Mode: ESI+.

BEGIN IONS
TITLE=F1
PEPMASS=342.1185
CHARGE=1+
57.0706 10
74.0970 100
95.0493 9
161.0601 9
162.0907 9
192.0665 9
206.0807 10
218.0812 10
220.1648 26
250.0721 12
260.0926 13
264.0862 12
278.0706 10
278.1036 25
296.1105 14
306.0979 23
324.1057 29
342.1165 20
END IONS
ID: Best ion formula, uncertain: C15H20NO8+. RT 1.9 min.
Peaks:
  57.0706 C4H9+
  74.0970 C4H12N+
  95.0493 C6H7O+
  161.0601 C10H9O2+
  192.0665 C10H10NO3+
  206.0807 C11H12NO3+
  218.0812 C12H12NO3+
  250.0721 C12H12NO5+ (C3H8O3 lost)
  260.0926 C14H14NO4+ (CH6O4 lost)
  278.1036 C14H16NO5+ (CH2O2 + H2O lost)
  306.0979 C15H16NO6+ (2 H2O lost)
  342.1165 C15H20NO8+ precursor
Candidates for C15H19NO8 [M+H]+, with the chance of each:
  O=C(O)CCCC(NC(Cc1ccc(O)c(O)c1)C(=O)O)C(=O)O 0.20
  CC1=C(CC(C(=O)O)C(=O)O)CC(CC(C(=O)O)C(=O)O)=C(C)N1 0.05
  none of these 0.75

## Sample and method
Source given for the study: environmental samples
Acquired on: Q Exactive
Study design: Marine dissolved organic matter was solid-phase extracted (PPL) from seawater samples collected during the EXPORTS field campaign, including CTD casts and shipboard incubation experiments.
Setting: CTD cast seawater
Method: LC-MS/MS positive mode, Q Exactive
Material: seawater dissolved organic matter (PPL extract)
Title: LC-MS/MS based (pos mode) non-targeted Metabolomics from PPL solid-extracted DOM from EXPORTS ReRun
